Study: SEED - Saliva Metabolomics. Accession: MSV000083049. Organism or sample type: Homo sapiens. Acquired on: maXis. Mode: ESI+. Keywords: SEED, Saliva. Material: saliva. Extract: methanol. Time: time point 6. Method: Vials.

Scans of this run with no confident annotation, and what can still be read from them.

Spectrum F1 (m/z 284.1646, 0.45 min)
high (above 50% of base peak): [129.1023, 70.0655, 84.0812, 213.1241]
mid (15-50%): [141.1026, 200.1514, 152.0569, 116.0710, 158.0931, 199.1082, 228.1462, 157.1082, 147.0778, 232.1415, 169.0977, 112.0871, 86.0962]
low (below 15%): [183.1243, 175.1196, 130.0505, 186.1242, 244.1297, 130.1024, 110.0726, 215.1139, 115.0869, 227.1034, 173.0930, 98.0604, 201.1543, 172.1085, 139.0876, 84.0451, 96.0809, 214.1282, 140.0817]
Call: Low-mass fragments fit 86.0962 C5H12N+, 84.0812 C5H10N+, 70.0655 C4H8N+. Possible markers: 86.0962 (leucine or isoleucine immonium), 84.0812 (lysine or pipecolate immonium), 70.0655 (proline immonium).

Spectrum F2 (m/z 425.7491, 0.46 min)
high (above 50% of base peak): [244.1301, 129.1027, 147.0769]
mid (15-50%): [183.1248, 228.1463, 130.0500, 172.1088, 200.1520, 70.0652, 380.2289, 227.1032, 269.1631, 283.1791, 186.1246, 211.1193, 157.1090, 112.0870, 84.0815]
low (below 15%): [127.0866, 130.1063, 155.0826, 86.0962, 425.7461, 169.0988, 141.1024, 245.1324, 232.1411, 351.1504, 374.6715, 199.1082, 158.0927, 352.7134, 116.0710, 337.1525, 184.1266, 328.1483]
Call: Low-mass fragments fit 147.0769 C5H11N2O3+, 130.0500 C5H8NO3+, 116.0710 C5H10NO2+, 112.0870 C5H10N3+, 86.0962 C5H12N+, 84.0815 C5H10N+, 70.0652 C4H8N+. Possible markers: 84.0815 (lysine or pipecolate immonium), 70.0652 (proline immonium).

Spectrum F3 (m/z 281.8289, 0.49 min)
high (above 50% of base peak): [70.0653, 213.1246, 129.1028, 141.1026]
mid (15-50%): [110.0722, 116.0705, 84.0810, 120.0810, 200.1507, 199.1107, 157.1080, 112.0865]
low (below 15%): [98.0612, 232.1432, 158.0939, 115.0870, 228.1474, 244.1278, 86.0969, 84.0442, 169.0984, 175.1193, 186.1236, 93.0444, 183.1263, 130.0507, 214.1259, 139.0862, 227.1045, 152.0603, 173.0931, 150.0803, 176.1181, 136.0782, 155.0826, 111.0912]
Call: Low-mass fragments fit 70.0653 C4H8N+. Possible markers: 70.0653 (proline immonium).

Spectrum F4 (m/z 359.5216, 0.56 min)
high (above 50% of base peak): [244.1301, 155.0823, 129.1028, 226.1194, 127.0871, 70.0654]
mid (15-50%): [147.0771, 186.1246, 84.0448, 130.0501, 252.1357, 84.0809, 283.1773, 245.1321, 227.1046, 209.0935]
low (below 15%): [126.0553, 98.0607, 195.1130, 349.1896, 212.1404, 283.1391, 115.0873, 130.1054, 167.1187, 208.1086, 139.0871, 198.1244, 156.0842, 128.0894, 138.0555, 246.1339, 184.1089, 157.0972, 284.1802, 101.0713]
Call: Low-mass fragments fit 130.0501 C5H8NO3+, 115.0873 C5H11N2O+, 84.0809 C5H10N+, 84.0448 C4H6NO+, 70.0654 C4H8N+. Possible markers: 84.0809 (lysine or pipecolate immonium), 84.0448 (glutamate or glutamine fragment), 70.0654 (proline immonium).

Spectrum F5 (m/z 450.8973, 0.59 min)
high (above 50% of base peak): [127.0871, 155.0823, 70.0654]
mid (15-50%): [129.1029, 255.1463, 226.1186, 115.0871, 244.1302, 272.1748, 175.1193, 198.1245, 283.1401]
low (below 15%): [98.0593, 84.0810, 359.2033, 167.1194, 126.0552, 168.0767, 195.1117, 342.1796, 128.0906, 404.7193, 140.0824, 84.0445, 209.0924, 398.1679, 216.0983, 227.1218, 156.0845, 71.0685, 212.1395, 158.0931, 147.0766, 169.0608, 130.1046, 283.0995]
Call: Low-mass fragments fit 169.0608 C7H9N2O3+, 168.0767 C7H10N3O2+, 167.1194 C9H15N2O+, 147.0766 C5H11N2O3+, 115.0871 C5H11N2O+, 84.0810 C5H10N+, 84.0445 C4H6NO+, 70.0654 C4H8N+. Possible markers: 70.0654 (proline immonium).

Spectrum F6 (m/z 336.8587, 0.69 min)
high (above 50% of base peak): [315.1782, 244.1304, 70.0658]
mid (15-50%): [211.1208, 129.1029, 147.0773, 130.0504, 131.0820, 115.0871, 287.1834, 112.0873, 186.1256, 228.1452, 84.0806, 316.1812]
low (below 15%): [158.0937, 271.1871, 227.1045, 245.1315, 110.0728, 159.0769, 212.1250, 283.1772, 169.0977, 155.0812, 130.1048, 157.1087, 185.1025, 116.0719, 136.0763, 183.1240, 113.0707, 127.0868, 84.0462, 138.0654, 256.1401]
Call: Low-mass fragments fit 130.0504 C5H8NO3+, 116.0719 C5H10NO2+, 115.0871 C5H11N2O+, 113.0707 C5H9N2O+, 84.0806 C5H10N+, 70.0658 C4H8N+. Possible markers: 84.0806 (lysine or pipecolate immonium), 70.0658 (proline immonium).

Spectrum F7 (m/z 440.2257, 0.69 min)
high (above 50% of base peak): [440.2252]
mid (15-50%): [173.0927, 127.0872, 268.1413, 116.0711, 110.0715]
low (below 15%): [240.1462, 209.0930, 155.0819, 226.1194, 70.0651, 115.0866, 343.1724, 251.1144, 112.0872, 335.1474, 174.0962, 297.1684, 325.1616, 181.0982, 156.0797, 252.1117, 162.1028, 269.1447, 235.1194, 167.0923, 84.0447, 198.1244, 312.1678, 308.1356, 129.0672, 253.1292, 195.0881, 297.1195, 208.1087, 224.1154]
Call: C18H30N7O6+; most likely C18H29N7O6 as [M+H]+. No structure assigned.
Candidates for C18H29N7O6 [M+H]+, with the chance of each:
  N=C(N)NCCCC(NC(=O)C1CCC(=O)N1)C(=O)NCC(=O)N1CCCC1C(=O)O (in silico) (15%)
  other (85%)
Peak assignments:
  m/z 440.2252 C18H30N7O6+ (precursor)
  m/z 343.1724 C13H23N6O5+ (C5H7NO lost)
  m/z 335.1474 C14H19N6O4+
  m/z 325.1616 C13H21N6O4+
  m/z 312.1678 C13H22N5O4+
  m/z 308.1356 C13H18N5O4+
  m/z 297.1684 C12H21N6O3+
  m/z 297.1195 C12H17N4O5+
  m/z 268.1413 C11H18N5O3+
  m/z 251.1144 C11H15N4O3+
  m/z 224.1154 C9H14N5O2+
  m/z 209.0930 C10H13N2O3+
  m/z 208.1087 C10H14N3O2+
  m/z 198.1244 C9H16N3O2+
  m/z 181.0982 C9H13N2O2+
  m/z 173.0927 C7H13N2O3+
  m/z 162.1028 C9H12N3+
  m/z 129.0672 C5H9N2O2+
  m/z 127.0872 C6H11N2O+
  m/z 116.0711 C5H10NO2+
  m/z 115.0866 C5H11N2O+
  m/z 112.0872 C5H10N3+
  m/z 110.0715 C5H8N3+
  m/z 84.0447 C4H6NO+
  m/z 70.0651 C4H8N+

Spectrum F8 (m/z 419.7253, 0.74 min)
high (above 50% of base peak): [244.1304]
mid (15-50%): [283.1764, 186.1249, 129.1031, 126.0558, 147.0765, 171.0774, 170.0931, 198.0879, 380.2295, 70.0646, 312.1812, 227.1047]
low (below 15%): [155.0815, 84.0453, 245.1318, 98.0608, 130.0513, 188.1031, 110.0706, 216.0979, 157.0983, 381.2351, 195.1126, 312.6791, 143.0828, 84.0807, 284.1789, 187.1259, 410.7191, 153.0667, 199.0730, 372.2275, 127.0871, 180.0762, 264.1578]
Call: Low-mass fragments fit 147.0765 C5H11N2O3+, 130.0513 C5H8NO3+, 129.1031 C6H13N2O+, 126.0558 C6H8NO2+, 98.0608 C5H8NO+, 84.0807 C5H10N+, 84.0453 C4H6NO+, 70.0646 C4H8N+. Possible markers: 70.0646 (proline immonium).

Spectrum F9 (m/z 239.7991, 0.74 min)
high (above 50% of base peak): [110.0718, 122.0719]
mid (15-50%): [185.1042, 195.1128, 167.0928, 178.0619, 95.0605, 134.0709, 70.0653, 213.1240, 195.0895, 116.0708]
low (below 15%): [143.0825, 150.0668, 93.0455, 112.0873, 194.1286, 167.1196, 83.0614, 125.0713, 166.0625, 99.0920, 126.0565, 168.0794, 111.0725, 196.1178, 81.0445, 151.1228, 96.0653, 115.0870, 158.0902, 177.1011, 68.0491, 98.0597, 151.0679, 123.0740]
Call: Unknown.

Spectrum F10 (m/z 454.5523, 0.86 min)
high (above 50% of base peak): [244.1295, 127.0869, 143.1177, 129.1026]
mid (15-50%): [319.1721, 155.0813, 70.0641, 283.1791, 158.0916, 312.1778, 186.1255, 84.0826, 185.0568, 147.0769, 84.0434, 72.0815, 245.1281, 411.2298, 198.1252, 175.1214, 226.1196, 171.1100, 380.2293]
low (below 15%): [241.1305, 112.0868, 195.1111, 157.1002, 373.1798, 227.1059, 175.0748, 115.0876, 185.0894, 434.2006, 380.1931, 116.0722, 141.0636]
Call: Low-mass fragments fit 147.0769 C5H11N2O3+, 115.0876 C5H11N2O+, 112.0868 C5H10N3+, 72.0815 C4H10N+.

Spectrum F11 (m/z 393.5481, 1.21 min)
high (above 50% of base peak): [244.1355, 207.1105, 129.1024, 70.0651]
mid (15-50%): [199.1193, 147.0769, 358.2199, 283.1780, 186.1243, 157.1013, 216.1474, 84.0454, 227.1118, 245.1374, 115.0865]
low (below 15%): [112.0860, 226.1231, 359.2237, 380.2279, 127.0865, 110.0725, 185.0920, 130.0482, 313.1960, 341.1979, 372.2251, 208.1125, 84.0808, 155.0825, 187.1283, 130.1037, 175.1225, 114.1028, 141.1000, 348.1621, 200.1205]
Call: Low-mass fragments fit 157.1013 C12H13+, 147.0769 C5H11N2O3+, 115.0865 C5H11N2O+, 84.0808 C5H10N+, 84.0454 C4H6NO+, 70.0651 C4H8N+. Possible markers: 84.0454 (glutamate or glutamine fragment), 70.0651 (proline immonium).

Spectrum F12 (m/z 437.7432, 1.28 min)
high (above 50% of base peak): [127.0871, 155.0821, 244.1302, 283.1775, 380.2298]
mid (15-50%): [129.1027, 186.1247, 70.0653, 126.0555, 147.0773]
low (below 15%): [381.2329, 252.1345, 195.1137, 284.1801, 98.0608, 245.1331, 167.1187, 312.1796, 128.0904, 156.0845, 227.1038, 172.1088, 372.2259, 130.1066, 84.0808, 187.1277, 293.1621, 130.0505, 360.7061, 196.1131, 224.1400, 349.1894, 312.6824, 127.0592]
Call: Low-mass fragments fit 98.0608 C5H8NO+, 70.0653 C4H8N+. Possible markers: 70.0653 (proline immonium).

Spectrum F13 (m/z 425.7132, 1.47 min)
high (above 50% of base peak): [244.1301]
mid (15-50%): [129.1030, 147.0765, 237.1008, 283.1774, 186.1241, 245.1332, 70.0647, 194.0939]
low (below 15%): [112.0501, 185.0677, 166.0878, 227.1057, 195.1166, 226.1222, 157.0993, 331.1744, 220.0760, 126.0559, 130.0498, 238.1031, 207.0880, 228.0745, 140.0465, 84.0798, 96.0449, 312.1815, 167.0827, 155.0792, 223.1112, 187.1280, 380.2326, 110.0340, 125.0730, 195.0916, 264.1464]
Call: Low-mass fragments fit 166.0878 C9H12NO2+, 147.0765 C5H11N2O3+, 130.0498 C5H8NO3+, 129.1030 C6H13N2O+, 126.0559 C6H8NO2+, 112.0501 C4H6N3O+, 70.0647 C4H8N+. Possible markers: 70.0647 (proline immonium).

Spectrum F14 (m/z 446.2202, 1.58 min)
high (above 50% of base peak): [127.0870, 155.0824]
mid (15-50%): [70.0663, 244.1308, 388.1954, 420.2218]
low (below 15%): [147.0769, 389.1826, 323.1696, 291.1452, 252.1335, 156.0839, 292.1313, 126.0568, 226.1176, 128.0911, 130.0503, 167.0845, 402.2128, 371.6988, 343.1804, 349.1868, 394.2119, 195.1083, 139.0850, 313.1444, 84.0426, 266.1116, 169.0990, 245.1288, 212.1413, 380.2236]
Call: Low-mass fragments fit 147.0769 C5H11N2O3+, 130.0503 C5H8NO3+, 70.0663 C4H8N+. Possible markers: 70.0663 (proline immonium).

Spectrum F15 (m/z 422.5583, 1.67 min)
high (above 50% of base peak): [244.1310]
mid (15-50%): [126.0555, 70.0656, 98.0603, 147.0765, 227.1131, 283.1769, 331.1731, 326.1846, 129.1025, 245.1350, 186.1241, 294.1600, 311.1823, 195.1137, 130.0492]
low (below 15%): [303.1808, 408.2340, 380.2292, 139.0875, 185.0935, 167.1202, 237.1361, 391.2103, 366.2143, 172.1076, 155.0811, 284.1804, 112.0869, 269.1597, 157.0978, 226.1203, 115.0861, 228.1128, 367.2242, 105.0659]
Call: Low-mass fragments fit 147.0765 C5H11N2O3+, 139.0875 C7H11N2O+, 115.0861 C5H11N2O+, 112.0869 C5H10N3+, 105.0659 C3H9N2O2+, 70.0656 C4H8N+. Possible markers: 70.0656 (proline immonium).
